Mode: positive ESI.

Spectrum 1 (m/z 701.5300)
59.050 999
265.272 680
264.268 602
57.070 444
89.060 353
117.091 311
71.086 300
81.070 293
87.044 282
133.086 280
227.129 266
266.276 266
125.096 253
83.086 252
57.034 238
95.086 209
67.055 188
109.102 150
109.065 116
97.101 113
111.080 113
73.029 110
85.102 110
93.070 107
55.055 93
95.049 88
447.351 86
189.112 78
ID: Small ions: 133.086 C6H13O3+, 125.096 C8H13O+, 117.091 C6H13O2+, 109.102 C8H13+, 109.065 C7H9O+, 97.101 C7H13+, 95.086 C7H11+, 95.049 C6H7O+, 93.070 C7H9+, 89.060 C4H9O2+, 87.044 C4H7O2+, 85.102 C6H13+, 83.086 C6H11+, 81.070 C6H9+, 73.029 C3H5O2+, 71.086 C5H11+, 67.055 C5H7+, 59.050 C3H7O+, 57.070 C4H9+, 57.034 C3H5O+, 55.055 C4H7+. No formula scored well. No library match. Elutes at 6.1 min.

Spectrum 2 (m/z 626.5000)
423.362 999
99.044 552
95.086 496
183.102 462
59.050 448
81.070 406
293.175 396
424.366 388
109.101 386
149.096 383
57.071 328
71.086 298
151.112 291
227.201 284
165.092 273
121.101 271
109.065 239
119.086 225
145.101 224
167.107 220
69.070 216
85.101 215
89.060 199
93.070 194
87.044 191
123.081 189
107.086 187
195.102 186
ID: C36H68NO7+; most likely C36H64O7 as [M+NH4]+. No structure assigned. Confidence 0.96. Elutes at 6.0 min.
Peak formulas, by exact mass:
293.175 C17H25O4+
227.201 C14H27O2+
195.102 C11H15O3+
183.102 C10H15O3+
167.107 C10H15O2+
165.092 C10H13O2+
151.112 C10H15O+
149.096 C10H13O+
145.101 C11H13+
123.081 C8H11O+
121.101 C9H13+
119.086 C9H11+
109.101 C8H13+
109.065 C7H9O+
107.086 C8H11+
99.044 C5H7O2+
95.086 C7H11+
93.070 C7H9+
87.044 C4H7O2+
85.101 C6H13+
81.070 C6H9+
71.086 C5H11+
69.070 C5H9+
59.050 C3H7O+
57.071 C4H9+

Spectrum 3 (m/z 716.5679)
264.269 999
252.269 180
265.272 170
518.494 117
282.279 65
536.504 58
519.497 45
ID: Probably HexCer 34:1;O3, C40H77NO9, as [M+H]+. Confidence 0.73. Elutes at 6.1 min.
Peak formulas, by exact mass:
536.504 C34H66NO3+ (loss of C6H12O6)
518.494 C34H64NO2+ (loss of C6H14O7)
282.279 C18H36NO+
264.269 C18H34N+
252.269 C17H34N+

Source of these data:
Organism or sample type: Homo sapiens
MS platform: Q Exactive
Time: day 5
Extract: ethanol-water (9:1)
Material: feces
Method: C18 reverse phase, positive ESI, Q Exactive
Tags: SEED, untargeted metabolomics, fecal
MassIVE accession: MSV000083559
